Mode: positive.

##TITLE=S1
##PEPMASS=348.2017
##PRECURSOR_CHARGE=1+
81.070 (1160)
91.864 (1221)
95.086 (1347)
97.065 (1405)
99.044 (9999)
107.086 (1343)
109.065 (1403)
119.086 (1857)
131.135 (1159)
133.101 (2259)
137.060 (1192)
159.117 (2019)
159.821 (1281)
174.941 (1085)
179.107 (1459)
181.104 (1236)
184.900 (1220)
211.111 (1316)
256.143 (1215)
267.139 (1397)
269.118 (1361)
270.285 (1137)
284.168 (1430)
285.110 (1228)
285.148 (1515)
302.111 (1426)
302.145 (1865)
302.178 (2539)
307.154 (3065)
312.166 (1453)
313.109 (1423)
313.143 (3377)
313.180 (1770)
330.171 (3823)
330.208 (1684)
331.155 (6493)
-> Ion formula C16H30NO7+; adduct and structure open. Another ion of the same compound would help confirm this. tR 6.5 min.

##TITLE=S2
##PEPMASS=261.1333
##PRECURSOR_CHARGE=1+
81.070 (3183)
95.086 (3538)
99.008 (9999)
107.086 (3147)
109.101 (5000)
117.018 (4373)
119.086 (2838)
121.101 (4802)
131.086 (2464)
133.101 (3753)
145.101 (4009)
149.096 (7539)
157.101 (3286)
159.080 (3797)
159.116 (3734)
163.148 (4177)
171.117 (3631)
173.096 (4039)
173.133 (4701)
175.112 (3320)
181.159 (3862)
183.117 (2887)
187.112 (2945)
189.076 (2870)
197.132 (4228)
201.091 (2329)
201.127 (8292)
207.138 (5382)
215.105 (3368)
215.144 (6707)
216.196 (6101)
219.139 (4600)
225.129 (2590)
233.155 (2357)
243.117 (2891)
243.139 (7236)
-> Ion formula C12H21O6+; adduct and structure open. A better scan would help confirm this. tR 6.9 min.

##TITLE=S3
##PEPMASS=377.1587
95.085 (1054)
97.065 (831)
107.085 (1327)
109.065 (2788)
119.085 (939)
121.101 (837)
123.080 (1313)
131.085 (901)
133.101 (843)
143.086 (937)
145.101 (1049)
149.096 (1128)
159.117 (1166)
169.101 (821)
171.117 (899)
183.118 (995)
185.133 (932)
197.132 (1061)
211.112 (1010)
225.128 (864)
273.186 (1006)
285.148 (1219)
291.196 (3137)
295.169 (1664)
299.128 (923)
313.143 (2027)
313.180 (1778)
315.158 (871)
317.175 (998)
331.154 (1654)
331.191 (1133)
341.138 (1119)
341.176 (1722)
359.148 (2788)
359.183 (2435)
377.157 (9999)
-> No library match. No confident formula. Neutral losses: H2O to 359.148, 2 H2O to 341.138, CH2O2 to 331.154, CH2O2 + H2O to 313.143. Low-mass fragments fit 171.117 C13H15+, 169.101 C13H13+, 159.117 C12H15+, 149.096 C10H13O+, 145.101 C11H13+, 143.086 C11H11+, 133.101 C10H13+, 131.085 C10H11+, 123.080 C8H11O+, 121.101 C9H13+, 119.085 C9H11+, 109.065 C7H9O+, 107.085 C8H11+, 97.065 C6H9O+, 95.085 C7H11+. tR 6.8 min.

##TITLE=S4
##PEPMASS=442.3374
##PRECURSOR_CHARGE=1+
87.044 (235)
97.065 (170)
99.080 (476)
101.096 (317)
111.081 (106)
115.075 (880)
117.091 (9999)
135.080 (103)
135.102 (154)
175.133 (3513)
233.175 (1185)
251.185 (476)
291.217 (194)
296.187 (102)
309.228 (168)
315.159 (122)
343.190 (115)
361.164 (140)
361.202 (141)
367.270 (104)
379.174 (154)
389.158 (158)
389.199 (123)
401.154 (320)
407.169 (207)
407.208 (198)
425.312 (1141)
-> Likely PPG (7), CC(O)COC(C)COC(C)COC(C)COC(C)COC(C)COC(C)CO (C21H44O8, [M+NH4]+). Likely class: Organooxygen compounds. tR 7.0 min.
Peak assignments: 99.080 = C6H11O+; 115.075 = C6H11O2+; 117.091 = C6H13O2+; 175.133 = C9H19O3+; 233.175 = C12H25O4+; 251.185 = C12H27O5+; 425.312 = C21H45O8+
Possible structures for C21H44O8 [M+NH4]+ (probability): PPG (7), CC(O)COC(C)COC(C)COC(C)COC(C)COC(C)COC(C)CO (0.75); CC(O)COCC(C)OCC(C)OCC(C)OCC(C)OCC(C)OCC(C)O (0.04); none of these (0.21)

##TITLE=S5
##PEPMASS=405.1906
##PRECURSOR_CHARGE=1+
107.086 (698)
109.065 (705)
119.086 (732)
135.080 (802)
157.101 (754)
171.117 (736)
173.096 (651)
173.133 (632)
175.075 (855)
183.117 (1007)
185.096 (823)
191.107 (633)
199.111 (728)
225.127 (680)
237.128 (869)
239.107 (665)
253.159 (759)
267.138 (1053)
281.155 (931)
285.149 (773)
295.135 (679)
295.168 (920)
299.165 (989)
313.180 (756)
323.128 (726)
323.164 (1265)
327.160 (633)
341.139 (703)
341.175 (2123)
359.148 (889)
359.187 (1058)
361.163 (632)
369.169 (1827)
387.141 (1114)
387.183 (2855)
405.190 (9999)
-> Ion C22H29O7+, likely [M+H]+ of C22H28O7; structure open. tR 6.5 min.
Peak assignments: 107.086 = C8H11+; 109.065 = C7H9O+; 119.086 = C9H11+; 135.080 = C9H11O+; 157.101 = C12H13+; 171.117 = C13H15+; 173.096 = C12H13O+; 173.133 = C13H17+; 175.075 = C11H11O2+; 183.117 = C14H15+; 185.096 = C13H13O+; 191.107 = C12H15O2+; 199.111 = C14H15O+; 225.127 = C16H17O+; 237.128 = C17H17O+; 239.107 = C16H15O2+; 253.159 = C18H21O+; 267.138 = C18H19O2+; 285.149 = C18H21O3+; 299.165 = C19H23O3+; 313.180 = C20H25O3+; 323.128 = C20H19O4+; 323.164 = C21H23O3+; 327.160 = C20H23O4+; 341.139 = C20H21O5+; 341.175 = C21H25O4+; 369.169 = C22H25O5+; 405.190 = precursor

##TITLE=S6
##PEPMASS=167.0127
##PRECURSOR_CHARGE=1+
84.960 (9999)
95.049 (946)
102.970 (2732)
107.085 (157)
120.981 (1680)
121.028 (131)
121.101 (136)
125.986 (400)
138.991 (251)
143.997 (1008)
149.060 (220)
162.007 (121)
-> Reads as inorganic or metal-containing ion. tR 6.8 min.

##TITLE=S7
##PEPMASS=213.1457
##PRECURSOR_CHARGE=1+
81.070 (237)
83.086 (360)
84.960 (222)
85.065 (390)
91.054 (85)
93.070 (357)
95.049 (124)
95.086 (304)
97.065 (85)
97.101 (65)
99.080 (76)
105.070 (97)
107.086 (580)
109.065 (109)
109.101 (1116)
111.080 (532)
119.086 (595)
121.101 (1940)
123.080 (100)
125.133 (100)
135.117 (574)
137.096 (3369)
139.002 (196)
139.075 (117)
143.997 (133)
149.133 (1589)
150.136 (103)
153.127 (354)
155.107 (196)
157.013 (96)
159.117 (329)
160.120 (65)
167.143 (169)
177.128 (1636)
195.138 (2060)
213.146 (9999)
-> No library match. No confident formula. Low-mass fragments fit 137.096 C9H13O+. tR 6.9 min.

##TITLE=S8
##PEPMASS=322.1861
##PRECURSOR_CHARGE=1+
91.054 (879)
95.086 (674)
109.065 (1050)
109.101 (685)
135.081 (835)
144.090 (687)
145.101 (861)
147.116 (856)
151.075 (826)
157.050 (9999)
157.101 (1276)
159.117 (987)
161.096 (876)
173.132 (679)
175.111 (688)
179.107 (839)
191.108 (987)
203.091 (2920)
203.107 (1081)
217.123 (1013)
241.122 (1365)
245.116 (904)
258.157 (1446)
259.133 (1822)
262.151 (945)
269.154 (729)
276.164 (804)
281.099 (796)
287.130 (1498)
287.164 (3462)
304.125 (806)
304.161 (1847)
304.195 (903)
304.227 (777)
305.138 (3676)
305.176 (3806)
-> Tentative composition C14H28NO7+. tR 6.8 min.

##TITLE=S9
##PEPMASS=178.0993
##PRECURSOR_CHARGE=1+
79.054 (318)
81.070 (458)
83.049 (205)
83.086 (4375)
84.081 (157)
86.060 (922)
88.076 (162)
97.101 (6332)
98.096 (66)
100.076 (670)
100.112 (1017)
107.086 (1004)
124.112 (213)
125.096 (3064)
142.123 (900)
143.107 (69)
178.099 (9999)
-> [M+H]+ of C8H16ClNO; best candidate, uncertain: 8-chlorooctanamide, NC(=O)CCCCCCCCl. Likely class: Fatty Acyls. tR 6.6 min.
Peak assignments: 79.054 = C6H7+; 81.070 = C6H9+; 83.086 = C6H11+; 86.060 = C4H8NO+; 97.101 = C7H13+; 100.076 = C5H10NO+; 100.112 = C6H14N+; 142.123 = C8H16NO+; 178.099 = precursor
Possible structures for C8H16ClNO [M+H]+ (probability): 8-chlorooctanamide, NC(=O)CCCCCCCCl (0.64); none of these (0.36)

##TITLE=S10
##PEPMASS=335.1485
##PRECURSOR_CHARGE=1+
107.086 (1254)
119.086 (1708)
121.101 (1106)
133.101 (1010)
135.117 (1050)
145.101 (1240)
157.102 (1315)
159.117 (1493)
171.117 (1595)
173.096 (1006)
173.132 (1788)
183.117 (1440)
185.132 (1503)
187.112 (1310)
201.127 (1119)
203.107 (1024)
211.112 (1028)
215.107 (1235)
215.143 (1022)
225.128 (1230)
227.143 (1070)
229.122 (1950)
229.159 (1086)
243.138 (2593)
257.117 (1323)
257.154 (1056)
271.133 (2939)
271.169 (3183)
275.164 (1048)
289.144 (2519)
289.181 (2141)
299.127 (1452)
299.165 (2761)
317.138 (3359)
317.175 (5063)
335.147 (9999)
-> Ion C18H23O6+, likely [M+H]+ of C18H22O6; structure open. tR 6.6 min.
Peak assignments: 107.086 = C8H11+; 119.086 = C9H11+; 121.101 = C9H13+; 133.101 = C10H13+; 135.117 = C10H15+; 145.101 = C11H13+; 157.102 = C12H13+; 159.117 = C12H15+; 171.117 = C13H15+; 173.096 = C12H13O+; 173.132 = C13H17+; 183.117 = C14H15+; 185.132 = C14H17+; 187.112 = C13H15O+; 201.127 = C14H17O+; 203.107 = C13H15O2+; 211.112 = C15H15O+; 215.107 = C14H15O2+; 215.143 = C15H19O+; 225.128 = C16H17O+; 227.143 = C16H19O+; 229.122 = C15H17O2+; 229.159 = C16H21O+; 243.138 = C16H19O2+; 257.117 = C16H17O3+; 257.154 = C17H21O2+; 271.133 = C17H19O3+; 289.144 = C17H21O4+; 299.127 = C18H19O4+; 317.138 = C18H21O5+; 335.147 = precursor

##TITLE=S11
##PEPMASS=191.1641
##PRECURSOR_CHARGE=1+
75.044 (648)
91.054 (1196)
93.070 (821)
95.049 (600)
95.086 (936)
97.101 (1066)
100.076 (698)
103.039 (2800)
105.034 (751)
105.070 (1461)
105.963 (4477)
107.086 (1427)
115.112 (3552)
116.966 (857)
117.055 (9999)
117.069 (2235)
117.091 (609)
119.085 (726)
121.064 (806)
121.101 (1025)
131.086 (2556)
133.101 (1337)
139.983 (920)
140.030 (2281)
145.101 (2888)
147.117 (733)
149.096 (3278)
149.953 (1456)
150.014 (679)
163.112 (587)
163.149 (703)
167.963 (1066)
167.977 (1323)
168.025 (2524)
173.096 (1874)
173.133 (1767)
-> Tentative composition C10H23O3+. Much of the strong signal is not assigned to this ion. tR 6.9 min.

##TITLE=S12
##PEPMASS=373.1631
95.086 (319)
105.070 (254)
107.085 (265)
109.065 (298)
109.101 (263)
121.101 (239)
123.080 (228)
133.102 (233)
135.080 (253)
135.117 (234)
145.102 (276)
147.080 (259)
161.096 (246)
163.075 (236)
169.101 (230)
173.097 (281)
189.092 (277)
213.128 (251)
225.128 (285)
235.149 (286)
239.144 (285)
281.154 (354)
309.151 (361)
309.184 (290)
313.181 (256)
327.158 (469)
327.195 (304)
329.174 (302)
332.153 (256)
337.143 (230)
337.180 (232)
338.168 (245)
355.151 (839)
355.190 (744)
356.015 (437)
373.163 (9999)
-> Tentative composition C19H26NaO6+. tR 7.0 min.
Peak assignments: 95.086 = C7H11+; 105.070 = C8H9+; 107.085 = C8H11+; 109.065 = C7H9O+; 109.101 = C8H13+; 121.101 = C9H13+; 123.080 = C8H11O+; 133.102 = C10H13+; 135.080 = C9H11O+; 135.117 = C10H15+; 145.102 = C11H13+; 147.080 = C10H11O+; 161.096 = C11H13O+; 163.075 = C10H11O2+; 169.101 = C13H13+; 173.097 = C12H13O+; 213.128 = C15H17O+; 225.128 = C16H17O+; 235.149 = C18H19+; 281.154 = C19H21O2+; 355.151 = C19H24NaO5+; 373.163 = precursor

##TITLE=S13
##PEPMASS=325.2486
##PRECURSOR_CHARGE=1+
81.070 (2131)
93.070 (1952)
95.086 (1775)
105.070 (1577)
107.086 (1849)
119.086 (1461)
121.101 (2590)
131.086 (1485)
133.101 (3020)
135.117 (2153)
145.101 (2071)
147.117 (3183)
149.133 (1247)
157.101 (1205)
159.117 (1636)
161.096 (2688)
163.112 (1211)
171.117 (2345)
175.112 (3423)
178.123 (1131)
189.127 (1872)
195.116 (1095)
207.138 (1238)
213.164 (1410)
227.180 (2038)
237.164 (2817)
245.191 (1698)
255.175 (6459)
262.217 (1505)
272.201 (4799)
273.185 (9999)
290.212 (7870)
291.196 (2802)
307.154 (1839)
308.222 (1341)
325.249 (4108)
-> Ion C18H33N2O3+, likely [M+H]+ of C18H32N2O3; structure open. A better scan would help confirm this. tR 7.0 min.
Peak assignments: 81.070 = C6H9+; 93.070 = C7H9+; 95.086 = C7H11+; 105.070 = C8H9+; 107.086 = C8H11+; 119.086 = C9H11+; 121.101 = C9H13+; 131.086 = C10H11+; 133.101 = C10H13+; 135.117 = C10H15+; 145.101 = C11H13+; 147.117 = C11H15+; 149.133 = C11H17+; 157.101 = C12H13+; 159.117 = C12H15+; 161.096 = C11H13O+; 163.112 = C11H15O+; 171.117 = C13H15+; 175.112 = C12H15O+; 178.123 = C11H16NO+; 207.138 = C13H19O2+; 213.164 = C16H21+; 227.180 = C17H23+; 245.191 = C17H25O+; 262.217 = C17H28NO+; 272.201 = C18H26NO+; 290.212 = C18H28NO2+; 308.222 = C18H30NO3+; 325.249 = precursor

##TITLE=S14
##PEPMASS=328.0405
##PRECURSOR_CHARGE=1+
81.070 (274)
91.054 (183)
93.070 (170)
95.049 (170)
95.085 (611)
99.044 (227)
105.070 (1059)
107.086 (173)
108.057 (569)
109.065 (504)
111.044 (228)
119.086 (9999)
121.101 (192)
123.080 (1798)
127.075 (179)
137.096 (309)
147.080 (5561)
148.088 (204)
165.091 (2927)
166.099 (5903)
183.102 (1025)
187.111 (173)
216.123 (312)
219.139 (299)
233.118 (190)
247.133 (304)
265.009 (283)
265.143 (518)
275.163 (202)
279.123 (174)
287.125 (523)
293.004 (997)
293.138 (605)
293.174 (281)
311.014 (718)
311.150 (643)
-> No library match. Tentative formulas, best first: C14H15ClNO4S+, score 0.43. Low-mass fragments fit 123.080 C8H11O+, 119.086 C9H11+, 109.065 C7H9O+, 105.070 C8H9+, 95.085 C7H11+. tR 6.9 min.

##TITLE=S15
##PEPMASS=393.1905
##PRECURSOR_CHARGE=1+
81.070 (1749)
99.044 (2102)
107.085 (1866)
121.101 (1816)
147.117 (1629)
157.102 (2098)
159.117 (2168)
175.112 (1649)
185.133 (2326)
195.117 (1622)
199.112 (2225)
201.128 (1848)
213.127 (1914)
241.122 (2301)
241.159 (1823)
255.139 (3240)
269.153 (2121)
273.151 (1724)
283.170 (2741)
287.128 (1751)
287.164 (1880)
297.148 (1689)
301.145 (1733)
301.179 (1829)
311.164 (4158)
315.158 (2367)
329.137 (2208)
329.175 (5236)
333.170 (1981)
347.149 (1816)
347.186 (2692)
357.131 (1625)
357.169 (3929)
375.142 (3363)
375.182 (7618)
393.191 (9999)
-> Ion C21H29O7+, likely [M+H]+ of C21H28O7; structure open. Likely class: Prenol lipids. tR 6.7 min.
Peak assignments: 81.070 = C6H9+; 99.044 = C5H7O2+; 107.085 = C8H11+; 121.101 = C9H13+; 147.117 = C11H15+; 157.102 = C12H13+; 159.117 = C12H15+; 175.112 = C12H15O+; 185.133 = C14H17+; 195.117 = C15H15+; 199.112 = C14H15O+; 201.128 = C14H17O+; 213.127 = C15H17O+; 241.122 = C16H17O2+; 241.159 = C17H21O+; 255.139 = C17H19O2+; 269.153 = C18H21O2+; 283.170 = C19H23O2+; 287.128 = C17H19O4+; 287.164 = C18H23O3+; 301.179 = C19H25O3+; 311.164 = C20H23O3+; 329.175 = C20H25O4+; 333.170 = C19H25O5+; 347.149 = C19H23O6+; 347.186 = C20H27O5+; 357.169 = C21H25O5+; 393.191 = precursor

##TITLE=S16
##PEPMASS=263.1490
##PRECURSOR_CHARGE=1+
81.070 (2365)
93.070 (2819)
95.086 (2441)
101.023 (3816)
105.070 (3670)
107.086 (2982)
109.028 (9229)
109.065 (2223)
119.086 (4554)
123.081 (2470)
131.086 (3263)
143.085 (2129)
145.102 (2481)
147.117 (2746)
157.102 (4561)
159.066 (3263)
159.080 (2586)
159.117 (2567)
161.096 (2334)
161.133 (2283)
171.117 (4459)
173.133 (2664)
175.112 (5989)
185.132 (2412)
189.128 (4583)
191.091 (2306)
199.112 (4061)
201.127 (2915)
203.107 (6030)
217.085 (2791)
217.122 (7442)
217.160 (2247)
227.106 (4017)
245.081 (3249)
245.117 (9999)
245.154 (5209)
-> Ion formula C12H23O6+; adduct and structure open. A better scan would help confirm this. tR 6.7 min.

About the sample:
Source given for the study: environmental samples
Acquired on: Q Exactive
Sample: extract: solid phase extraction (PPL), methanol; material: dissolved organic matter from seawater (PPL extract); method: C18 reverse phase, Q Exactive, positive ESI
Study: Lab ETNP 2017 and 2018
Tags: DOM, marine metabolomes
